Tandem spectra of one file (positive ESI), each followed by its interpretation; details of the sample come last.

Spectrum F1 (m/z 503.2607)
> 25 %	285.1345, 110.0715 [C5H8N3+], 86.0967 [C5H12N+], 70.0656 [C4H8N+], 72.0812 [C4H10N+], 102.0551 [C4H8NO2+], 166.0615 [C7H8N3O2+], 84.0447 [C4H6NO+], 244.0928 [C9H14N3O5+]
5–25 %	243.1336 [C11H19N2O4+]
-> Likely formula C24H34N6O6 ([M+H]+, ion C24H35N6O6+). Estimated probability 0.80. RT 1.5 min.

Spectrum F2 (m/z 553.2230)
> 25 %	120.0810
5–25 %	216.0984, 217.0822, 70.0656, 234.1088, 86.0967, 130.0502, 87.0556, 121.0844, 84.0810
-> Low-mass fragments fit 130.0502 C5H8NO3+, 87.0556 C3H7N2O+, 86.0967 C5H12N+, 84.0810 C5H10N+, 70.0656 C4H8N+. No confident formula. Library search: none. RT 1.6 min.

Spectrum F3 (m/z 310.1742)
> 25 %	310.1757 [C13H25N3NaO4+ (precursor)], 211.1058 [C8H16N2NaO3+ loss of C5H9NO], 146.0274, 84.0811 [C5H10N+], 70.0656 [C4H8N+], 86.0967 [C5H12N+]
5–25 %	197.0901 [C7H14N2NaO3+], 120.0810, 72.0813 [C4H10N+], 140.0686 [C5H11NNaO2+]
-> Likely formula C13H25N3O4 ([M+Na]+, ion C13H25N3NaO4+). Estimated probability 0.74. RT 1.7 min.

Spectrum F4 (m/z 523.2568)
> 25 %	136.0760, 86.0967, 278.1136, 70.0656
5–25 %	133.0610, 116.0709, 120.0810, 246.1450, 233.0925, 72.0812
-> Low-mass fragments fit 116.0709 C5H10NO2+, 86.0967 C5H12N+, 72.0812 C4H10N+, 70.0656 C4H8N+. No confident formula. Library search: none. RT 1.7 min.

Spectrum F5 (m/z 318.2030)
> 25 %	159.1132 [C7H15N2O2+], 173.1288 [C8H17N2O2+], 86.0967 [C5H12N+]
5–25 %	187.1080 [C8H15N2O3+], 72.0812 [C4H10N+], 201.1237 [C9H17N2O3+], 87.0555 [C3H7N2O+], 60.0449 [C2H6NO+], 114.0916 [C6H12NO+], 174.1324
-> Tentatively Ser-Val-Leu, CC(C)CC(NC(=O)C(NC(=O)C(N)CO)C(C)C)C(=O)O or a related isomer (C14H27N3O5, [M+H]+). Likely class: Carboxylic acids and derivatives. Estimated probability 0.52. RT 1.7 min.
Possible structures for C14H27N3O5 [M+H]+ (probability): Ser-Val-Ile, CCC(C)C(NC(=O)C(NC(=O)C(N)CO)C(C)C)C(=O)O, p=20% | Ser-Val-Leu, CC(C)CC(NC(=O)C(NC(=O)C(N)CO)C(C)C)C(=O)O, p=15% | Ser-Leu-Val, CC(C)CC(NC(=O)C(N)CO)C(=O)NC(C(=O)O)C(C)C, p=7% | other, p=58%

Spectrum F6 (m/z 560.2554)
> 25 %	86.0967 [C5H12N+], 70.0656 [C4H8N+], 88.0395 [C3H6NO2+], 209.0924 [C10H13N2O3+], 201.1236 [C9H17N2O3+], 324.1192 [C14H18N3O6+], 136.0759 [C8H10NO+]
5–25 %	181.0975 [C9H13N2O2+], 120.0810, 409.2093
-> Likely formula C23H37N5O11 ([M+H]+, ion C23H38N5O11+). Estimated probability 0.79. RT 1.5 min.

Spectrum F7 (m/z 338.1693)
> 25 %	145.0974 [C6H13N2O2+], 86.0967 [C5H12N+], 173.0925 [C7H13N2O3+], 70.0656 [C4H8N+], 84.0811 [C5H10N+], 120.0810, 166.0865 [C9H12NO2+], 74.0605 [C3H8NO+], 100.0759 [C5H10NO+], 72.0812 [C4H10N+]
-> Tentatively Thr-Ala-Phe, CC(NC(=O)C(N)C(C)O)C(=O)NC(Cc1ccccc1)C(=O)O or a related isomer (C16H23N3O5, [M+H]+). Estimated probability 0.52. RT 1.6 min.
Possible structures for C16H23N3O5 [M+H]+ (probability): Thr-Ala-Phe, CC(NC(=O)C(N)C(C)O)C(=O)NC(Cc1ccccc1)C(=O)O, p=27% | Ala-Thr-Phe, CC(N)C(=O)NC(C(=O)NC(Cc1ccccc1)C(=O)O)C(C)O, p=5% | other, p=68%

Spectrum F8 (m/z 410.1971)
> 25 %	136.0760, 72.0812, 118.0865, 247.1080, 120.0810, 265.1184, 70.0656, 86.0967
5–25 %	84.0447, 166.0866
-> Low-mass fragments fit 118.0865 C5H12NO2+, 86.0967 C5H12N+, 84.0447 C4H6NO+, 72.0812 C4H10N+, 70.0656 C4H8N+. No confident formula. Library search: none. RT 1.6 min.

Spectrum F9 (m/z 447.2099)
> 25 %	86.0967 [C5H12N+], 72.0812 [C4H10N+], 70.0656 [C4H8N+], 187.0718 [C7H11N2O4+], 159.0768 [C6H11N2O3+], 243.1339 [C11H19N2O4+], 102.0551 [C4H8NO2+], 84.0810 [C5H10N+], 84.0446 [C4H6NO+], 132.1021 [C6H14NO2+]
-> Best ion formula, uncertain: C18H31N4O9+. Estimated probability 0.58. RT 1.5 min.

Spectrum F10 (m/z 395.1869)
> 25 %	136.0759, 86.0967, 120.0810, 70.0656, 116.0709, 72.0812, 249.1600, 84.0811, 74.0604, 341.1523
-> Low-mass fragments fit 116.0709 C5H10NO2+, 86.0967 C5H12N+, 84.0811 C5H10N+, 74.0604 C3H8NO+, 72.0812 C4H10N+, 70.0656 C4H8N+. No confident formula. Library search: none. RT 1.6 min.

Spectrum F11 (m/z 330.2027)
> 25 %	70.0656 [C4H8N+], 229.1552 [C11H21N2O3+], 116.0708 [C5H10NO2+], 187.1444 [C9H19N2O2+], 171.1131 [C8H15N2O2+], 86.0967 [C5H12N+]
5–25 %	330.2030 [C15H28N3O5+ (precursor)], 199.1080 [C9H15N2O3+], 74.0604 [C3H8NO+], 230.1584
-> Likely formula C15H27N3O5 ([M+H]+, ion C15H28N3O5+). Likely class: Carboxylic acids and derivatives. Estimated probability 0.98. RT 1.6 min.
Possible structures for C15H27N3O5 [M+H]+ (probability): Thr-Ile-Pro, CCC(C)C(NC(=O)C(N)C(C)O)C(=O)N1CCCC1C(=O)O, p=18% | Thr-Pro-Ile, CCC(C)C(NC(=O)C1CCCN1C(=O)C(N)C(C)O)C(=O)O, p=4% | other, p=78%

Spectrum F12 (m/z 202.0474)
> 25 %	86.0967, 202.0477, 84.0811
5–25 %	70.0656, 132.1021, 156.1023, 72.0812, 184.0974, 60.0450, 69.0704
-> Low-mass fragments fit 60.0450 C2H6NO+. No confident formula. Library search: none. RT 1.6 min.

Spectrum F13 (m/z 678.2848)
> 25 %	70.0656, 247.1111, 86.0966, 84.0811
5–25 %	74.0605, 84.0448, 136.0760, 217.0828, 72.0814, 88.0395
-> Low-mass fragments fit 88.0395 C3H6NO2+, 86.0966 C5H12N+, 84.0811 C5H10N+, 84.0448 C4H6NO+, 74.0605 C3H8NO+, 72.0814 C4H10N+, 70.0656 C4H8N+. No confident formula. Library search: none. RT 1.5 min.

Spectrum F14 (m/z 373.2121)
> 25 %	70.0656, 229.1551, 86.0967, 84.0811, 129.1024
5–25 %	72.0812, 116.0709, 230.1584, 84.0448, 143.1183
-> Ranked ion formulas (unconfirmed): C21H29N2O4+, score 0.52. Assuming C21H29N2O4+: main product ions: 229.1551 C11H21N2O3+, 143.1183 C7H15N2O+, 129.1024 C6H13N2O+, 116.0709 C5H10NO2+, 86.0967 C5H12N+, 84.0811 C5H10N+, 84.0448 C4H6NO+, 72.0812 C4H10N+, 70.0656 C4H8N+. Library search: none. RT 1.6 min.

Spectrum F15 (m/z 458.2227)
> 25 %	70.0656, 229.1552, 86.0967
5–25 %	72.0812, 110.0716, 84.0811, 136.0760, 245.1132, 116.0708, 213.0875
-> Low-mass fragments fit 116.0708 C5H10NO2+, 86.0967 C5H12N+, 84.0811 C5H10N+, 72.0812 C4H10N+, 70.0656 C4H8N+. No confident formula. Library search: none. RT 1.7 min.

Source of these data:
Source: Mus musculus
Acquired on: QExactive
Preparation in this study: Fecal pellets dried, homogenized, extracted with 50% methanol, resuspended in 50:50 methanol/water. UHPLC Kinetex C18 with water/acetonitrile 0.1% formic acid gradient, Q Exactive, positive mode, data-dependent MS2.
Run details: time: 1 week; strain: DBA/2J; material: feces
Project: Mouse Paroxetine administration
